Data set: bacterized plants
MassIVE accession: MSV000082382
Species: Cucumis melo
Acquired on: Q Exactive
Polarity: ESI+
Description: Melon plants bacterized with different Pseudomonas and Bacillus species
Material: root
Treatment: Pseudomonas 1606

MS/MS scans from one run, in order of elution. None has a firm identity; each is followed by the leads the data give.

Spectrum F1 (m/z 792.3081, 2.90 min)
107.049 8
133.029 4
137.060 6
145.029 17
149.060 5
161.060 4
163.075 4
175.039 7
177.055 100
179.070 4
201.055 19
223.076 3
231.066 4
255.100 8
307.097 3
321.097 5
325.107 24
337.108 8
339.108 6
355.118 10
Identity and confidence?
Best ion formula, uncertain: C38H50NO17+. Another ion of the same compound would help confirm this.
Peak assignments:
- 107.049 = C7H7O+
- 133.029 = C8H5O2+
- 137.060 = C8H9O2+
- 145.029 = C9H5O2+
- 149.060 = C9H9O2+
- 161.060 = C10H9O2+
- 175.039 = C10H7O3+
- 177.055 = C10H9O3+
- 179.070 = C10H11O3+
- 201.055 = C12H9O3+
- 231.066 = C13H11O4+
- 255.100 = C16H15O3+
- 321.097 = C16H17O7+
- 325.107 = C19H17O5+
- 337.108 = C20H17O5+
- 339.108 = C16H19O8+
- 355.118 = C20H19O6+

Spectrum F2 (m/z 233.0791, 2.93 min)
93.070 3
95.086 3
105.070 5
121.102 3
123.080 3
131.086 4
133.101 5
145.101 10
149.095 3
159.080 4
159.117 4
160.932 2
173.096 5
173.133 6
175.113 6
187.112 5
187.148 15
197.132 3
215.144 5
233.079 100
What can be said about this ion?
Best ion formula, uncertain: C11H14NaO4+. This scan alone may not settle the call.

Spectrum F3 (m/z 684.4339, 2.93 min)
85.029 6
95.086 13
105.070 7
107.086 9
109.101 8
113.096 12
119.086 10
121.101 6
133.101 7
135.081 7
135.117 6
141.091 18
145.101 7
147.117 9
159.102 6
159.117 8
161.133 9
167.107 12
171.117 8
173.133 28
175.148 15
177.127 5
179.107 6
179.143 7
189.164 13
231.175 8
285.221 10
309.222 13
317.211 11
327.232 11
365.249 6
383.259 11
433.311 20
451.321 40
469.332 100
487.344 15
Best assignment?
Ion C36H62NO11+, likely [M+NH4]+ of C36H58O11; structure open. Some main peaks are unassigned, so the spectrum may be mixed.

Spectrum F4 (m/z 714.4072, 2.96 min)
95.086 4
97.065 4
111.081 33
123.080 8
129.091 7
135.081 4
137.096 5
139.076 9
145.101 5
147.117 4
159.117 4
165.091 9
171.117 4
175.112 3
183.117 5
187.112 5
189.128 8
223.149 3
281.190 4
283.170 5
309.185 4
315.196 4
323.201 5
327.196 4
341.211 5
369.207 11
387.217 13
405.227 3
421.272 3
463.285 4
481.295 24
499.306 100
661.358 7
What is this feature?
Composition C36H60NO13+; not identified further. Some main peaks are unassigned, so the spectrum may be mixed.

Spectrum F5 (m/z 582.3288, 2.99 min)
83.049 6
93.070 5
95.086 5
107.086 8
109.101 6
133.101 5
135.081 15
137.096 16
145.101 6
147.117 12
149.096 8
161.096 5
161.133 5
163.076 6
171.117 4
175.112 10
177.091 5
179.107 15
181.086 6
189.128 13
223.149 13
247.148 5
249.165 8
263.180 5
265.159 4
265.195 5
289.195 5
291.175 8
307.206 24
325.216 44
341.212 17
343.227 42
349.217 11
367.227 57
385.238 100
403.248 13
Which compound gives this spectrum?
[M+NH4]+ of C30H44O10; a weak lead is CC(=O)C1C(O)CC2(C)C3CC=C4C(CC(OC5OC(CO)C(O)C(O)C5O)C(=O)C4(C)C)C3(C)C(=O)CC12C or something close to it. Likely class: Steroids and steroid derivatives.
Ranked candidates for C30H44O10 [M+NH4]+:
- 0.39 CC(=O)C1C(O)CC2(C)C3CC=C4C(CC(OC5OC(CO)C(O)C(O)C5O)C(=O)C4(C)C)C3(C)C(=O)CC12C
- 0.61 none of these
Peak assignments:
- 83.049 = C5H7O+
- 93.070 = C7H9+
- 95.086 = C7H11+
- 107.086 = C8H11+
- 109.101 = C8H13+
- 133.101 = C10H13+
- 135.081 = C9H11O+
- 137.096 = C9H13O+
- 145.101 = C11H13+
- 147.117 = C11H15+
- 149.096 = C10H13O+
- 161.096 = C11H13O+
- 161.133 = C12H17+
- 163.076 = C10H11O2+
- 171.117 = C13H15+
- 175.112 = C12H15O+
- 177.091 = C11H13O2+
- 179.107 = C11H15O2+
- 181.086 = C10H13O3+
- 189.128 = C13H17O+
- 223.149 = C17H19+
- 247.148 = C19H19+
- 249.165 = C19H21+
- 263.180 = C20H23+
- 265.159 = C19H21O+
- 265.195 = C20H25+
- 289.195 = C22H25+
- 291.175 = C21H23O+
- 307.206 = C22H27O+
- 325.216 = C22H29O2+
- 341.212 = C22H29O3+
- 343.227 = C22H31O3+
- 385.238 = C24H33O4+
- 403.248 = C24H35O5+

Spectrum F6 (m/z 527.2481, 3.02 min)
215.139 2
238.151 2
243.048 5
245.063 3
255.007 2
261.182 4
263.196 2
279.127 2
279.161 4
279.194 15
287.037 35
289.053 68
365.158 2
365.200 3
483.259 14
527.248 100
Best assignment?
Ion C24H40NaO11+, likely [M+Na]+ of C24H40O11; structure open.
Peak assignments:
- 243.048 = C8H12NaO7+
- 245.063 = C8H14NaO7+
- 261.182 = C15H26NaO2+
- 279.161 = C16H23O4+
- 287.037 = C9H12NaO9+
- 289.053 = C9H14NaO9+
- 483.259 = C23H40NaO9+ (loss of CO2)
- 527.248 = C24H40NaO11+ precursor

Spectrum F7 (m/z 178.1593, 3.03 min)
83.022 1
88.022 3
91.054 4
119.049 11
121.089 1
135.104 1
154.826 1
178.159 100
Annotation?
Best ion formula, uncertain: C12H20N+.

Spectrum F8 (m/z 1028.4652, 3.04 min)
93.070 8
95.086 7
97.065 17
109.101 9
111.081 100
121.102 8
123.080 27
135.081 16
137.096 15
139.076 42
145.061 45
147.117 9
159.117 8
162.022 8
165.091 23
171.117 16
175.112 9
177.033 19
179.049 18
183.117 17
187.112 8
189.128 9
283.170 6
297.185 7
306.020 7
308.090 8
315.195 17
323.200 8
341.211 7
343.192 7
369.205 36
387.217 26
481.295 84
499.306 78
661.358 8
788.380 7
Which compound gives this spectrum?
Ion C48H74N3O19S+, likely [M+H]+ of C48H73N3O19S; structure open. Likely class: Steroids and steroid derivatives.
Peak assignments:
- 93.070 = C7H9+
- 95.086 = C7H11+
- 97.065 = C6H9O+
- 109.101 = C8H13+
- 111.081 = C7H11O+
- 121.102 = C9H13+
- 123.080 = C8H11O+
- 135.081 = C9H11O+
- 137.096 = C9H13O+
- 139.076 = C8H11O2+
- 145.061 = C5H9N2O3+
- 147.117 = C11H15+
- 159.117 = C12H15+
- 162.022 = C5H8NO3S+
- 165.091 = C10H13O2+
- 171.117 = C13H15+
- 175.112 = C12H15O+
- 183.117 = C14H15+
- 187.112 = C13H15O+
- 189.128 = C13H17O+
- 315.195 = C20H27O3+

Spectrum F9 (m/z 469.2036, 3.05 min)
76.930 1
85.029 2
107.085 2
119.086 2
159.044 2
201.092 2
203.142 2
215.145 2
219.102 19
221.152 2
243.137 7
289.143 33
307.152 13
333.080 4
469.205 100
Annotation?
Ion C21H34NaO10+, likely [M+Na]+ of C21H34O10; structure open.
Peak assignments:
- 85.029 = C4H5O2+
- 107.085 = C8H11+
- 119.086 = C9H11+
- 159.044 = C10H7O2+
- 201.092 = C13H13O2+
- 215.145 = C15H19O+
- 219.102 = C13H15O3+
- 221.152 = C12H22NaO2+
- 289.143 = C15H22NaO4+
- 307.152 = C15H24NaO5+
- 469.205 = C21H34NaO10+ precursor

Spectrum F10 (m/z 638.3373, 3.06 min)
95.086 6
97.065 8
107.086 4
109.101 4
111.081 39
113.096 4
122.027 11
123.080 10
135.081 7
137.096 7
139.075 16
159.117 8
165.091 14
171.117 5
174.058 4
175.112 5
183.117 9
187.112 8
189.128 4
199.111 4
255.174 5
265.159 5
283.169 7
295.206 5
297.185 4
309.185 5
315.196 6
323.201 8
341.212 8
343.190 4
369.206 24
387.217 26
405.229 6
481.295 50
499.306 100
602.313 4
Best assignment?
Ion C33H52NO9S+, likely [M+H]+ of C33H51NO9S; structure open.
Ranked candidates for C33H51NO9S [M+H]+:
- 0.14 CC1(C)C(=O)C(O)CC2C1=CCC1C2(C)C(=O)CC2(C)C(C(C)(O)C(=O)CC(SCC(N)C(=O)O)C(C)(C)O)C(O)CC12C (in silico)
- 0.86 none of these
Peak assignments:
- 95.086 = C7H11+
- 97.065 = C6H9O+
- 109.101 = C8H13+
- 111.081 = C7H11O+
- 122.027 = C3H8NO2S+
- 123.080 = C8H11O+
- 135.081 = C9H11O+
- 137.096 = C9H13O+
- 139.075 = C8H11O2+
- 159.117 = C12H15+
- 165.091 = C10H13O2+
- 171.117 = C13H15+
- 175.112 = C12H15O+
- 183.117 = C14H15+
- 187.112 = C13H15O+
- 189.128 = C13H17O+
- 199.111 = C14H15O+
- 255.174 = C18H23O+
- 265.159 = C19H21O+
- 283.169 = C19H23O2+
- 295.206 = C21H27O+
- 297.185 = C20H25O2+
- 309.185 = C21H25O2+
- 315.196 = C20H27O3+
- 323.201 = C22H27O2+
- 343.190 = C21H27O4+
- 369.206 = C23H29O4+
- 387.217 = C23H31O5+
- 602.313 = C33H48NO7S+ (loss of 2 H2O)

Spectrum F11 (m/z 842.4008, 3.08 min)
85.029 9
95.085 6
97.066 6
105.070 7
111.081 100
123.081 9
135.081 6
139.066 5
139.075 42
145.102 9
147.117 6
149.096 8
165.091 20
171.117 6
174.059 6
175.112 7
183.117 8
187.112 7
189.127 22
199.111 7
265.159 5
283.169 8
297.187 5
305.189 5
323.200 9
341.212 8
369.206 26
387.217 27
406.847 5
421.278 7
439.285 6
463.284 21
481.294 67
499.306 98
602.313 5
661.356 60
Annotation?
Best ion formula, uncertain: C41H64NO15S+.
Peak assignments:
- 85.029 = C4H5O2+
- 95.085 = C7H11+
- 97.066 = C6H9O+
- 105.070 = C8H9+
- 111.081 = C7H11O+
- 123.081 = C8H11O+
- 135.081 = C9H11O+
- 139.075 = C8H11O2+
- 145.102 = C11H13+
- 147.117 = C11H15+
- 149.096 = C10H13O+
- 165.091 = C10H13O2+
- 171.117 = C13H15+
- 174.059 = C7H12NO2S+
- 175.112 = C12H15O+
- 183.117 = C14H15+
- 187.112 = C13H15O+
- 189.127 = C13H17O+
- 199.111 = C14H15O+
- 265.159 = C19H21O+
- 283.169 = C19H23O2+
- 305.189 = C22H25O+
- 323.200 = C22H27O2+
- 341.212 = C22H29O3+
- 369.206 = C23H29O4+
- 463.284 = C30H39O4+
- 481.294 = C30H41O5+

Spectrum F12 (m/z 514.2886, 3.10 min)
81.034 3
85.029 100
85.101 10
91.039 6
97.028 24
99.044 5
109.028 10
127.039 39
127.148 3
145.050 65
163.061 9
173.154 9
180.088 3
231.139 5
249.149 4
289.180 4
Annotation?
Best ion formula, uncertain: C30H41O7+. The selected precursor is its M+1 isotope peak.

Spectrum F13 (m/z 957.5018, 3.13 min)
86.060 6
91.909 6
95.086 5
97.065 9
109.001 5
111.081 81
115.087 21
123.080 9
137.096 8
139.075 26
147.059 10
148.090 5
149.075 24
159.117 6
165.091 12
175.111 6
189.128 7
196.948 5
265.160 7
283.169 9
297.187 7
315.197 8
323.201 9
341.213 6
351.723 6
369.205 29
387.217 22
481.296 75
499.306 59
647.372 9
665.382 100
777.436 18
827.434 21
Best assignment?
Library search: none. No confident formula. Neutral losses: C6H12O6 to 777.436. Low-mass fragments fit 159.117 C12H15+, 115.087 C5H11N2O+, 86.060 C4H8NO+.

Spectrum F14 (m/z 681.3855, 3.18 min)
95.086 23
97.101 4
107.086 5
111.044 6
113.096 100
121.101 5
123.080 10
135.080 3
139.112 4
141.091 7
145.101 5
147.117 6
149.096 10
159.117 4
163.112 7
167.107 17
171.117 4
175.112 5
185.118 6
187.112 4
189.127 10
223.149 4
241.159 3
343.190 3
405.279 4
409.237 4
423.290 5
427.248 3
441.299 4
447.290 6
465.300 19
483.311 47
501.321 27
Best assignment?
[M+H]+ of C36H56O12; a weak lead is CC(C)(O)CCC(=O)C(C)(O)C1C(O)CC2(C)C3CC=C4C(CC(OC5OC(CO)C(O)C(O)C5O)C(=O)C4(C)C)C3(C)C(=O)CC12C or something close to it. Likely class: Steroids and steroid derivatives.
Peak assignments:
- 95.086 = C7H11+
- 107.086 = C8H11+
- 111.044 = C6H7O2+
- 113.096 = C7H13O+
- 121.101 = C9H13+
- 123.080 = C8H11O+
- 139.112 = C9H15O+
- 141.091 = C8H13O2+
- 145.101 = C11H13+
- 147.117 = C11H15+
- 149.096 = C10H13O+
- 163.112 = C11H15O+
- 167.107 = C10H15O2+
- 171.117 = C13H15+
- 175.112 = C12H15O+
- 185.118 = C10H17O3+
- 189.127 = C13H17O+
- 423.290 = C28H39O3+
- 483.311 = C30H43O5+
- 501.321 = C30H45O6+

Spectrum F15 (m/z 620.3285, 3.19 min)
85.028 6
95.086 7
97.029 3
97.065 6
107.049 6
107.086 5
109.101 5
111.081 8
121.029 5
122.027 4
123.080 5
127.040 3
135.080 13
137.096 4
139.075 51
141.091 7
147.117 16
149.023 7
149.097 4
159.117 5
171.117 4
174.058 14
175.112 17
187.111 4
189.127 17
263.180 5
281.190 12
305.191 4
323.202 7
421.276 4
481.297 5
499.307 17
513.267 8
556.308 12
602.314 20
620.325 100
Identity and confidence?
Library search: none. No confident formula. Low-mass fragments fit 171.117 C13H15+, 159.117 C12H15+, 147.117 C11H15+, 127.040 C6H7O3+, 109.101 C8H13+, 107.086 C8H11+, 95.086 C7H11+, 85.028 C4H5O2+.

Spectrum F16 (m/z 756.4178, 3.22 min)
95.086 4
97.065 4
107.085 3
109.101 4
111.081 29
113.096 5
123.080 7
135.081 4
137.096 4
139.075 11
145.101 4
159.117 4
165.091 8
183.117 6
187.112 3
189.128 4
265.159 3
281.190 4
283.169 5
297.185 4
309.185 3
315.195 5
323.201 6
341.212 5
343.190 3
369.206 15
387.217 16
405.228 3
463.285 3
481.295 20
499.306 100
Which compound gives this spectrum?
Ion C38H62NO14+, likely [M+NH4]+ of C38H58O14; structure open. Likely class: Steroids and steroid derivatives.
Ranked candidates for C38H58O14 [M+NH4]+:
- 0.10 CC(=O)OC(C)(C)C=CC(=O)C(C)(O)C1C(O)CC2(C)C3C(O)C=C4C(CC(OC5OC(CO)C(O)C(O)C5O)C(O)C4(C)C)C3(C)C(=O)CC12C (in silico)
- 0.90 none of these
Peak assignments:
- 111.081 = C7H11O+
- 113.096 = C7H13O+
- 123.080 = C8H11O+
- 135.081 = C9H11O+
- 139.075 = C8H11O2+
- 165.091 = C10H13O2+
- 183.117 = C14H15+
- 283.169 = C19H23O2+
- 315.195 = C20H27O3+
- 323.201 = C22H27O2+
- 341.212 = C22H29O3+
- 369.206 = C23H29O4+
- 387.217 = C23H31O5+
- 499.306 = C30H43O6+
